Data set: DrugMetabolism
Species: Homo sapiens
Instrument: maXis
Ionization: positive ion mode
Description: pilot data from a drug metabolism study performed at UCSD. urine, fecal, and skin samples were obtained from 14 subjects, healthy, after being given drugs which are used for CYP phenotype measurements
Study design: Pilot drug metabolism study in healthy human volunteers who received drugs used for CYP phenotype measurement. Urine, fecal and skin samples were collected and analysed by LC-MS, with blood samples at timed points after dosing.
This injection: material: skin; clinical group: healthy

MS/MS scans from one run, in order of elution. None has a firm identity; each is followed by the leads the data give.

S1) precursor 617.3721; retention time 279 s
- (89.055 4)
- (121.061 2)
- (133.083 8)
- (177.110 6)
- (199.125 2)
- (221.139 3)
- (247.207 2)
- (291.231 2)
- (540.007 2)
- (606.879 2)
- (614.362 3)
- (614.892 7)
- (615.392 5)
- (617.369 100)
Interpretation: Ion formula probably C28H57O14+. This scan alone may not settle the call.

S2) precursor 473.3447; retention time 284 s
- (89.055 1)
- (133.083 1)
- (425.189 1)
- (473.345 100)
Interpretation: Ion formula probably C26H49O7+. This scan alone may not settle the call.

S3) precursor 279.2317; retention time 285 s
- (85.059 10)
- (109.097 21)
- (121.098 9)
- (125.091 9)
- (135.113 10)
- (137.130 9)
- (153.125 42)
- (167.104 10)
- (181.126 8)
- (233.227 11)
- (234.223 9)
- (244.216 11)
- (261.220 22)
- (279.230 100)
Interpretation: Ion formula C18H31O2+; adduct and structure open.

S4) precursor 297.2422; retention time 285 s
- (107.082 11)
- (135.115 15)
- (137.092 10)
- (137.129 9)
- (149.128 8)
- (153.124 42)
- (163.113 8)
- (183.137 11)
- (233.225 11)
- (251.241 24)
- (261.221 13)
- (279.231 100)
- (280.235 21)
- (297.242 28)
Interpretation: Ion C18H33O3+, likely [M+H]+ of C18H32O3; structure open. Confidence 0.84.
Assigned peaks: 135.115 C10H15+ | 183.137 C11H19O2+ | 233.225 C17H29+ | 261.221 C18H29O+ | 279.231 C18H31O2+ | 297.242 C18H33O3+ precursor

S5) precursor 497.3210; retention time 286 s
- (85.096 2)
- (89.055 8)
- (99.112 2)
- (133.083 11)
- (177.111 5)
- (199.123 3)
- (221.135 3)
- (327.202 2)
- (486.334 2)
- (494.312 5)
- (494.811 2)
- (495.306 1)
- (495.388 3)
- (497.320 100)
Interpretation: Formula: undetermined. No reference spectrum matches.

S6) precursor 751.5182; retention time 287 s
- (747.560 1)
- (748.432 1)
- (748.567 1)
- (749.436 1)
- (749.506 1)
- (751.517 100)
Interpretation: Ion formula C37H76NaO13+; adduct and structure open. Another ion of the same compound would help confirm this.

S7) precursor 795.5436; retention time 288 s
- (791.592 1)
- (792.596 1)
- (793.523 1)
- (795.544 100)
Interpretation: Ion formula probably C39H80NaO14+. Another ion of the same compound would help confirm this.

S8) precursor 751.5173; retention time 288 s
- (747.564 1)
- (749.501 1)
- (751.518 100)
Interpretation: Ion formula C37H76NaO13+; adduct and structure open. Another ion of the same compound would help confirm this.

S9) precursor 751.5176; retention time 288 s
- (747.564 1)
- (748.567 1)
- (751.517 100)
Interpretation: Ion formula C37H76NaO13+; adduct and structure open. Another ion of the same compound would help confirm this.

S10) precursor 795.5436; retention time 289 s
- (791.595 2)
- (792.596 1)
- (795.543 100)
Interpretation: Ion formula probably C39H80NaO14+. Another ion of the same compound would help confirm this.

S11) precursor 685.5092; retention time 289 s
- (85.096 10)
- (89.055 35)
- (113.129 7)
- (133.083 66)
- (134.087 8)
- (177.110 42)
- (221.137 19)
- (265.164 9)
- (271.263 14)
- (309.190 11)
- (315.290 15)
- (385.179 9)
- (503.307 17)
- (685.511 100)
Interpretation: Ion formula C35H73O12+; adduct and structure open.

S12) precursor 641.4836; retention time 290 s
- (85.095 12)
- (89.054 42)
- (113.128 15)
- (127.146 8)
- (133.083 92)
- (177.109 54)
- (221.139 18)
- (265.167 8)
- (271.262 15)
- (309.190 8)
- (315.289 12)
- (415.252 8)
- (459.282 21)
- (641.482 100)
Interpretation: Ion formula probably C33H69O11+. This scan alone may not settle the call.

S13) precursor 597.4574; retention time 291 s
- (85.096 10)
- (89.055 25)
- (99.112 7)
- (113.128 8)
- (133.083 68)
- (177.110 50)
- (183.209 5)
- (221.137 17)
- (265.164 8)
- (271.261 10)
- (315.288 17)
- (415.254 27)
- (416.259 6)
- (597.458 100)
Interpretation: Ion C31H65O10+, likely [M+H]+ of C31H64O10; structure open. Confidence 0.85.
Candidates for C31H64O10 [M+H]+, with the chance of each: CCCCCCCCCCCCCOCCOCCOCCOCCOCCOCCOCCOCCOCCO: 35% | CCCCCCCCCCC(C)COCCOCCOCCOCCOCCOCCOCCOCCOCCO: 4% | CC(C)CCCCCCCCCCOCCOCCOCCOCCOCCOCCOCCOCCOCCO: 4% | CCCCCCCC(CCCCC)OCCOCCOCCOCCOCCOCCOCCOCCOCCO: 3% | none of these: 54%
Assigned peaks: 177.110 C8H17O4+ | 183.209 C13H27+ | 221.137 C10H21O5+ | 265.164 C12H25O6+ | 271.261 C17H35O2+ | 315.288 C19H39O3+ | 415.254 C18H39O10+ | 597.458 C31H65O10+ precursor

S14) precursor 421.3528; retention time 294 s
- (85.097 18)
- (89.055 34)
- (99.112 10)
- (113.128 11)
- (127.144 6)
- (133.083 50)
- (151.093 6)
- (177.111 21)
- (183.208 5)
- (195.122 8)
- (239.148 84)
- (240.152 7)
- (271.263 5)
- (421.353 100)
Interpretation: Ion formula C23H49O6+; adduct and structure open. This scan alone may not settle the call.

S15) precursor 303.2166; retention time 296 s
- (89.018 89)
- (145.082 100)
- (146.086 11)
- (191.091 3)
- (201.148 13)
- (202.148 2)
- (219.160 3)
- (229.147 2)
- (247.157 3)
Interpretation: Ion formula C16H31O5+; adduct and structure open. This scan alone may not settle the call. Much of the strong signal is not assigned to this ion.

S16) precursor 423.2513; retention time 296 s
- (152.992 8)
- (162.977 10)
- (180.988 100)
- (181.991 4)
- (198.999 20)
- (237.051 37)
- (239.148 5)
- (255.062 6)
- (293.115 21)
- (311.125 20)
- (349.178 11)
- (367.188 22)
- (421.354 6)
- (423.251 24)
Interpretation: [M+H]+ of C20H39O7P, probably dibutyl 2-dibutoxyphosphorylbutanedioate, CCCCOC(=O)CC(C(=O)OCCCC)P(=O)(OCCCC)OCCCC. Confidence 0.76.
Candidates for C20H39O7P [M+H]+, with the chance of each: dibutyl 2-dibutoxyphosphorylbutanedioate, CCCCOC(=O)CC(C(=O)OCCCC)P(=O)(OCCCC)OCCCC: 76% | none of these: 24%
Assigned peaks: 162.977 C4H4O5P+ | 180.988 C4H6O6P+ | 198.999 C4H8O7P+ | 237.051 C8H14O6P+ | 255.062 C8H16O7P+ | 293.115 C12H22O6P+ | 311.125 C12H24O7P+ | 349.178 C16H30O6P+ | 367.188 C16H32O7P+ | 423.251 C20H40O7P+ precursor

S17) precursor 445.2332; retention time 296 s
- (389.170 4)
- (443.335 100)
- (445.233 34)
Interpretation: Ion formula C20H39NaO7P+; adduct and structure open. Another ion of the same compound would help confirm this. Much of the strong signal is not assigned to this ion.

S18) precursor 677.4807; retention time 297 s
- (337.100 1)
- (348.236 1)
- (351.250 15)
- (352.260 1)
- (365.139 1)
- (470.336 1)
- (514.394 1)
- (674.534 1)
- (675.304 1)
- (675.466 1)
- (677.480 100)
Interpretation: Ion C34H70NaO11+, likely [M+Na]+ of C34H70O11; structure open. Another ion of the same compound would help confirm this. Confidence 0.78.

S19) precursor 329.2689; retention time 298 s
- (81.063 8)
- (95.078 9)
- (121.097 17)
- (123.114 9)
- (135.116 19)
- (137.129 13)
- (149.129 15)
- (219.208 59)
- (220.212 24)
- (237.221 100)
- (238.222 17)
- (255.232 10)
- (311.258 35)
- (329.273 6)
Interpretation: Ion C19H37O4+, likely [M+H]+ of C19H36O4; structure open. This scan alone may not settle the call. Confidence 0.75.
Assigned peaks: 135.116 C10H15+ | 219.208 C16H27+ | 237.221 C16H29O+ | 255.232 C16H31O2+ | 311.258 C19H35O3+

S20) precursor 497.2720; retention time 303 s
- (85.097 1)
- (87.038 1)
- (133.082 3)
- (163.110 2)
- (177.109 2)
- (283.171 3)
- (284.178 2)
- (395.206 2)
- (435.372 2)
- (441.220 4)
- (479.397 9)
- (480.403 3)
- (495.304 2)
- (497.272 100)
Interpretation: Ion formula C24H42NaO9+; adduct and structure open. Another ion of the same compound would help confirm this.

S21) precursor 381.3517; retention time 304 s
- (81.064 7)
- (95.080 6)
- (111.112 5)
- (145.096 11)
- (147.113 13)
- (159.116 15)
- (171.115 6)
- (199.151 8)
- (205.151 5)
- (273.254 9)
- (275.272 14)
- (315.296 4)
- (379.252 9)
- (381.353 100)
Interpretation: Ion formula probably C28H45+. This scan alone may not settle the call.

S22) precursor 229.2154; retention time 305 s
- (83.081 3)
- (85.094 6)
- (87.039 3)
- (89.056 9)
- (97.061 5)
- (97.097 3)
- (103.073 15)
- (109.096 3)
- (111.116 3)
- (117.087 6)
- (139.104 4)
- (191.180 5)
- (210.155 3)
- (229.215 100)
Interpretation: Ion formula C14H29O2+; adduct and structure open. This scan alone may not settle the call.

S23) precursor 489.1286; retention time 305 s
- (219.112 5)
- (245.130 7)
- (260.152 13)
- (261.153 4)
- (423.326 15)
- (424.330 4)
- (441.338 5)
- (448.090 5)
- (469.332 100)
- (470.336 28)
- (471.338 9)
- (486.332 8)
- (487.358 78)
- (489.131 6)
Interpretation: Ion formula C21H22ClN6O6+; adduct and structure open. Much of the strong signal is not assigned to this ion.

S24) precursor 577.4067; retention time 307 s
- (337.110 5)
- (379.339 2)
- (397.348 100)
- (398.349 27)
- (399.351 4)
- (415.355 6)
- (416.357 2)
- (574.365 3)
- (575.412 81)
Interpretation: Ion formula probably C34H57O7+. This scan alone may not settle the call.

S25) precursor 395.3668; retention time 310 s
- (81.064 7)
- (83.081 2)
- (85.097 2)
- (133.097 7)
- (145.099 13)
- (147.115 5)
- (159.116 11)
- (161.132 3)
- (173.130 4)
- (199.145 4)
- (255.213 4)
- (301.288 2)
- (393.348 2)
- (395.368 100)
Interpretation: Ion formula probably C29H47+.

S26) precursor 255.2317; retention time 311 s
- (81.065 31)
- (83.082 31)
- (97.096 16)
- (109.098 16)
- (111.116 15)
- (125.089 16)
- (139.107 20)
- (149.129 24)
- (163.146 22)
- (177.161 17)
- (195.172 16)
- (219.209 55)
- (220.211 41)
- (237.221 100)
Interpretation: Ion formula C16H31O2+; adduct and structure open. Much of the strong signal is not assigned to this ion.

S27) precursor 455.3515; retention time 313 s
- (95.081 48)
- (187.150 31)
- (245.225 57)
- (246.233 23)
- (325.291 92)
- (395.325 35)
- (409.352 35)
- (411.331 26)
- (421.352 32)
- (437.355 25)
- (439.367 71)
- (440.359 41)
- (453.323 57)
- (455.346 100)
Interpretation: Ion formula probably C30H47O3+. Much of the strong signal is not assigned to this ion.

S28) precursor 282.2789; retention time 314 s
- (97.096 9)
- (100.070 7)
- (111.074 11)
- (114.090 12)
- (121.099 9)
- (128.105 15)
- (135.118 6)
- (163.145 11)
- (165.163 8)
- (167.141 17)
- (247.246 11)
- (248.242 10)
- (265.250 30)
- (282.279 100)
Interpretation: Likely the lipid FA 18:1 amide (C18H35NO, [M+H]+).

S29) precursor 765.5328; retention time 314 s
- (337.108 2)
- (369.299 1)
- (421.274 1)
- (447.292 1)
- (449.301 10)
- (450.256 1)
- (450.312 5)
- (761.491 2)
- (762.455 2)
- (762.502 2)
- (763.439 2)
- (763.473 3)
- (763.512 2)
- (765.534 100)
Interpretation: Ion formula probably C38H78NaO13+. Another ion of the same compound would help confirm this.
